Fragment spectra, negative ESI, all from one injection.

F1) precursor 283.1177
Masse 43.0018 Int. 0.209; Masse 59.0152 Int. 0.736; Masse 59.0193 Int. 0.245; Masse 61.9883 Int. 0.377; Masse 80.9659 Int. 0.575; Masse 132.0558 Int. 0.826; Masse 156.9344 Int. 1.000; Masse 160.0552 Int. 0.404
Ion formula probably C14H19O6-. A better scan would help confirm this. Much of the strong signal is not assigned to this ion. The spectrum may be mixed. Retention 307 s. CE 30.

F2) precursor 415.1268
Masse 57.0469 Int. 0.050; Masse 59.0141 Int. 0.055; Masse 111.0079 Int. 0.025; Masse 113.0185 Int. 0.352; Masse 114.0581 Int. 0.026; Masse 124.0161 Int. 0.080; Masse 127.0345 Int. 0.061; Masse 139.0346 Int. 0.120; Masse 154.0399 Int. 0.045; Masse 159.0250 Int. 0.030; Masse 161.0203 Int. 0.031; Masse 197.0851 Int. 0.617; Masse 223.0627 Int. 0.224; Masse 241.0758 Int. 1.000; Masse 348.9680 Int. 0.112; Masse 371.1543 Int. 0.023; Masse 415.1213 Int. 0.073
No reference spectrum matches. Formula candidates: C16H23N4O7S- (91% of fragment height). Small ions: 59.0141 C2H3O2-. Retention 302 s. CE 30.

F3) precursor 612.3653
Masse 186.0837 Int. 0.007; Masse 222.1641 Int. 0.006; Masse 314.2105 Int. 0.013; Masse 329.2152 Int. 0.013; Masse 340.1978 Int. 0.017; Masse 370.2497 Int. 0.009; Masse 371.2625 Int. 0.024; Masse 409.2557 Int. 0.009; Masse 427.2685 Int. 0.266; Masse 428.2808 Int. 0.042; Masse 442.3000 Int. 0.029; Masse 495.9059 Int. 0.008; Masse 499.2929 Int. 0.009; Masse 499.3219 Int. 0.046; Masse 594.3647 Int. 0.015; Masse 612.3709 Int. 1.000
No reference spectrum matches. Formula candidates: C32H54NO10- (92% of fragment height). Retention 301 s. CE 30.

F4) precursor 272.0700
Masse 59.0124 Int. 0.136; Masse 60.9758 Int. 0.276 CHOS-; Masse 61.9870 Int. 0.209; Masse 123.0602 Int. 0.245; Masse 138.0144 Int. 0.052; Masse 142.0197 Int. 1.000; Masse 153.0350 Int. 0.055 C3H9N2O3S-; Masse 154.0174 Int. 0.055 C3H8NO4S-; Masse 157.0400 Int. 0.719 C9H5N2O-; Masse 195.0470 Int. 0.308
Ion formula probably C10H14N3O4S-. A better scan would help confirm this. Confidence 0.86. Retention 301 s. CE 30.

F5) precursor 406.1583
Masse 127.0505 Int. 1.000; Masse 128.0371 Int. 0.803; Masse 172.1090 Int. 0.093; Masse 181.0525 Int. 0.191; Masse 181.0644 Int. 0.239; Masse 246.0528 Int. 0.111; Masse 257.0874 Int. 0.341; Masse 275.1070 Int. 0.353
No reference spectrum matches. Formula candidates: C19H24N3O7- (100% of fragment height); C23H24N3O2S- (100% of fragment height). Retention 315 s. CE 30.

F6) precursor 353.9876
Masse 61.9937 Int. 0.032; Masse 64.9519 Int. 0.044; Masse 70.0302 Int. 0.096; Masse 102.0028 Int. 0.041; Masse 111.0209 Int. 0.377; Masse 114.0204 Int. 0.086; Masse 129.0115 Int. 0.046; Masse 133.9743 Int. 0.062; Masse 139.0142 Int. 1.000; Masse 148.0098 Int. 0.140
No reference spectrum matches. No formula scored well. Small ions: 114.0204 C4H4NO3-, 70.0302 C3H4NO-. Retention 304 s. CE 30.

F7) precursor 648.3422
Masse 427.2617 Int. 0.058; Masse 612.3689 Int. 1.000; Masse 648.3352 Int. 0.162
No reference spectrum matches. Formula candidates: C32H55ClNO10- (94% of fragment height). Mass differences fit HCl to 612.3689. Retention 306 s. CE 30.

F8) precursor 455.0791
Masse 61.9895 Int. 0.118; Masse 99.0050 Int. 0.037; Masse 111.0103 Int. 0.258; Masse 112.9887 Int. 0.200 C4HO4-; Masse 129.0172 Int. 0.085; Masse 145.0146 Int. 0.543; Masse 157.0119 Int. 0.071; Masse 173.0046 Int. 0.049; Masse 173.0124 Int. 0.148; Masse 187.0307 Int. 0.617; Masse 199.0084 Int. 0.636; Masse 203.0335 Int. 0.268; Masse 217.0115 Int. 0.111; Masse 231.0272 Int. 1.000; Masse 249.0470 Int. 0.356; Masse 437.0783 Int. 0.314 C18H12F7N2O3-
Ion formula probably C18H14F7N2O4-. This ion alone may not settle the call. Confidence 0.58. Retention 299 s. CE 30.

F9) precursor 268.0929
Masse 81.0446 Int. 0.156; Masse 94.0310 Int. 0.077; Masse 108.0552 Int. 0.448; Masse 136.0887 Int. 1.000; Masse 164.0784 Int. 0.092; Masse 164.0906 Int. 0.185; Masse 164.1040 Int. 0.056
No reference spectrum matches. Formula candidates: C11H14N3O5- (100% of fragment height). Top candidate: [M-H]- of C11H15N3O5. If C11H14N3O5-: peaks explained: 136.0887 C7H10N3-, 108.0552 C5H6N3-, 94.0310 C5H4NO-, 81.0446 C4H5N2-. Retention 297 s. CE 30.

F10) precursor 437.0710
Masse 59.0140 Int. 0.150 C2H3O2-; Masse 71.0162 Int. 0.067; Masse 99.0072 Int. 0.382; Masse 112.9861 Int. 0.416 C2F3O2-; Masse 114.9879 Int. 0.085; Masse 145.0146 Int. 0.834; Masse 157.0171 Int. 0.249; Masse 231.0244 Int. 0.237; Masse 363.1330 Int. 1.000
Likely formula C18H13F7N2O3 ([M-H]-, ion C18H12F7N2O3-). A better scan would help confirm this. Confidence 0.76. Retention 293 s. CE 30.
Candidates for C18H13F7N2O3 [M-H]-, with the chance of each: O=C(NN=Cc1ccc(F)cc1)c1cc(OCC(F)(F)F)ccc1OCC(F)(F)F (39%); something else (61%)

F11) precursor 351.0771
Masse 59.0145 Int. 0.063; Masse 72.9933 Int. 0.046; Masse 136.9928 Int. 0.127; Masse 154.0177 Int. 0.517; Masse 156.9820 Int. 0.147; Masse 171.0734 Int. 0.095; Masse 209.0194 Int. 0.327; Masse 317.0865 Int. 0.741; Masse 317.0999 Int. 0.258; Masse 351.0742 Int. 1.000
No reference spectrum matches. No formula scored well. Small ions: 72.9933 C2HO3-, 59.0145 C2H3O2-. Retention 290 s. CE 30.

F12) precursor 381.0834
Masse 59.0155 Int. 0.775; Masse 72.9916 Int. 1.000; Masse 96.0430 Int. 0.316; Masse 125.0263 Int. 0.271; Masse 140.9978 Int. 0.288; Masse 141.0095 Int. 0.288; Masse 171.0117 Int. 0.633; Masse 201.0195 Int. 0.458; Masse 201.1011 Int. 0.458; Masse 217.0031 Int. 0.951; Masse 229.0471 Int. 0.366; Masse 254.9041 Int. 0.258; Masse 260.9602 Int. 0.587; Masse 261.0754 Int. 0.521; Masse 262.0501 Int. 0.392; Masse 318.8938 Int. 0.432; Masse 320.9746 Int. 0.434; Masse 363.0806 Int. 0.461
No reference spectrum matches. No formula scored well. Mass differences fit C6H12O6 to 201.0195. Small ions: 72.9916 C2HO3-, 59.0155 C2H3O2-. Retention 289 s. CE 30.

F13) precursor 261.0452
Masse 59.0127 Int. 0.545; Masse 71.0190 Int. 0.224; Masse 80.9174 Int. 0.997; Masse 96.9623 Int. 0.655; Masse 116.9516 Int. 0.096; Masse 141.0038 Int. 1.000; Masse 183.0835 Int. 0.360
Likely inorganic or metal-containing ion. A better scan would help confirm this. Confidence 0.78. Retention 290 s. CE 30.

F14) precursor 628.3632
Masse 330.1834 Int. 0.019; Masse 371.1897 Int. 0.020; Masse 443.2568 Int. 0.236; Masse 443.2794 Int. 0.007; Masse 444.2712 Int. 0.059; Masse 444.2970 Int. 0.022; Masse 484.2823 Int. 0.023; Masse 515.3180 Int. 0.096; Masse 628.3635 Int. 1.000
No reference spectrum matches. Formula candidates: C32H55NO9P- (100% of fragment height). Retention 310 s. CE 30.

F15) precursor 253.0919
Masse 43.0192 Int. 0.088 C2H3O-; Masse 57.0334 Int. 0.151 C3H5O-; Masse 59.0149 Int. 1.000 C2H3O2-; Masse 61.9926 Int. 0.158; Masse 71.0129 Int. 0.591 C3H3O2-; Masse 85.0301 Int. 0.246 C4H5O2-; Masse 89.0245 Int. 0.189 C3H5O3-; Masse 101.0252 Int. 0.335 C4H5O3-; Masse 113.0265 Int. 0.426; Masse 119.0399 Int. 0.219
[M-H]- of C9H18O8; a weak lead is OCC(O)COC1OC(CO)C(O)C(O)C1O or something close to it. Confidence 0.56. Retention 310 s. CE 30.
Candidates for C9H18O8 [M-H]-, with the chance of each: OCC(O)COC1OC(CO)C(O)C(O)C1O (56%); 2-(alpha-galactosyl)glycerol, OCC(CO)OC1OC(CO)C(O)C(O)C1O (14%); OCC(CO)OC1(O)COC(CO)C(O)C1O (3%); something else (27%)

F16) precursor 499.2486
Masse 152.0675 Int. 0.514; Masse 211.1062 Int. 0.227; Masse 248.9917 Int. 0.082; Masse 270.1110 Int. 0.342; Masse 324.1693 Int. 0.188; Masse 455.2163 Int. 1.000 C18H30F3N4O6-; Masse 481.2475 Int. 0.457
Ion formula probably C19H34F3N6O6-. This ion alone may not settle the call. Confidence 0.65. Retention 307 s. CE 30.

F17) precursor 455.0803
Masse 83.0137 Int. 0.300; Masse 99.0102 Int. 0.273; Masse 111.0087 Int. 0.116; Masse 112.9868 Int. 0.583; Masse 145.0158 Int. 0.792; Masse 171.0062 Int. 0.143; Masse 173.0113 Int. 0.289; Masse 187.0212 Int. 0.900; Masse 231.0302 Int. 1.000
Ion formula probably C18H14F7N2O4-. This ion alone may not settle the call. Confidence 0.64. Retention 304 s. CE 30.

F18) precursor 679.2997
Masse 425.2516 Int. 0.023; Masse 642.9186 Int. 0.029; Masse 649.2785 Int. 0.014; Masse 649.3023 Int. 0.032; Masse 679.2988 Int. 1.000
Ion formula probably C40H43N2O8-. A better scan would help confirm this. Retention 308 s. CE 30.

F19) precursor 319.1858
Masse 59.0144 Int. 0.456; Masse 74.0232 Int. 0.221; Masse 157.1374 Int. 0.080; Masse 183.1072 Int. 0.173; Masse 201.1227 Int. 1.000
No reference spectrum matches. Formula candidates: C14H27N2O6- (75% of fragment height). Small ions: 74.0232 C2H4NO2-, 59.0144 C2H3O2-. Often a marker: 74.0232 (glycinate); isomers are possible. Retention 312 s. CE 30.

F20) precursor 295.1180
Masse 43.0188 Int. 0.207 C2H3O-; Masse 57.0344 Int. 0.477 C3H5O-; Masse 59.0103 Int. 0.162; Masse 59.0166 Int. 0.242; Masse 61.9912 Int. 0.497; Masse 97.0668 Int. 0.518 C6H9O-; Masse 123.0788 Int. 0.350; Masse 145.1055 Int. 0.253; Masse 171.1118 Int. 0.550; Masse 251.1273 Int. 1.000 C14H19O4-
Ion formula probably C15H19O6-. A better scan would help confirm this. Confidence 0.88. Retention 299 s. CE 30.

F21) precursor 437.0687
Masse 83.0150 Int. 0.090; Masse 99.0096 Int. 0.524 C4H3O3-; Masse 111.0074 Int. 0.208; Masse 112.9875 Int. 0.490; Masse 115.0043 Int. 0.141; Masse 117.0198 Int. 0.071; Masse 143.0036 Int. 0.315; Masse 145.0131 Int. 0.634 C3H4F3O3-; Masse 145.0193 Int. 0.238; Masse 159.0287 Int. 0.166 C4H6F3O3-; Masse 171.0173 Int. 0.258 C7H2F3N2-; Masse 231.0312 Int. 1.000; Masse 275.1055 Int. 0.327; Masse 377.0513 Int. 0.511 C16H8F7N2O-
Ion formula probably C18H12F7N2O3-. A better scan would help confirm this. Confidence 0.79. Retention 299 s. CE 30.

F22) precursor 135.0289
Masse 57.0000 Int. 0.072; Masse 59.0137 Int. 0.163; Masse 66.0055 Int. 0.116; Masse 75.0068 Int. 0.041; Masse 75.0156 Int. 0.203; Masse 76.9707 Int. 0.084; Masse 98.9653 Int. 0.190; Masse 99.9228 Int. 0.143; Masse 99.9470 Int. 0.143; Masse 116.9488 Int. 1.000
Ion formula probably C4H7O5-. Much of the strong signal is not assigned to this ion. Retention 316 s. CE 30.

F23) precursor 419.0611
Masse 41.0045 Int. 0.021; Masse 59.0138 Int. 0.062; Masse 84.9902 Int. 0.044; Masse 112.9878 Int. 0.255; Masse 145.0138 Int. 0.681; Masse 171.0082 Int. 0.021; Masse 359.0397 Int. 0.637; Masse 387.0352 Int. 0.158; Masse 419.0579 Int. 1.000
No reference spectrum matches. Formula candidates: C19H15O11- (90% of fragment height). Top candidate: [M-H]- of C19H16O11. If C19H15O11-: main product ions: 387.0352 C18H11O10-, 359.0397 C17H11O9-, 145.0138 C5H5O5-, 112.9878 C4HO4-, 59.0138 C2H3O2-. Mass differences fit CH4O to 387.0352, C2H4O2 to 359.0397. Retention 315 s. CE 30.

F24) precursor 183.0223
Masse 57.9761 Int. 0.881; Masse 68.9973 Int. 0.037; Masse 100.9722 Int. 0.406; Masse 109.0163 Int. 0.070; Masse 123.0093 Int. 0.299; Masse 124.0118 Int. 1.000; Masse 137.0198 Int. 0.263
Ion formula probably C7H7N2O2S-. Much of the strong signal is not assigned to this ion. Retention 293 s. CE 30.

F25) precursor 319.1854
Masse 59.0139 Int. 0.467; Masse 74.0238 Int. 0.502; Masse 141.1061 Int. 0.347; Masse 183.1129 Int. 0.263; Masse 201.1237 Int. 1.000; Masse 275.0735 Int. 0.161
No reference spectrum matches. Formula candidates: C14H27N2O6- (75% of fragment height). Small ions: 74.0238 C2H4NO2-, 59.0139 C2H3O2-. Often a marker: 74.0238 (glycinate); isomers are possible. Retention 312 s. CE 30.

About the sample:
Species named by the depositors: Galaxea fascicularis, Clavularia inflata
MS platform: ABI Sciex 6600 TripleTOF
Material: whole coral holobiont
Method: HILIC, negative mode
Treatment: control (27 °C)
Time: 72 h
Sample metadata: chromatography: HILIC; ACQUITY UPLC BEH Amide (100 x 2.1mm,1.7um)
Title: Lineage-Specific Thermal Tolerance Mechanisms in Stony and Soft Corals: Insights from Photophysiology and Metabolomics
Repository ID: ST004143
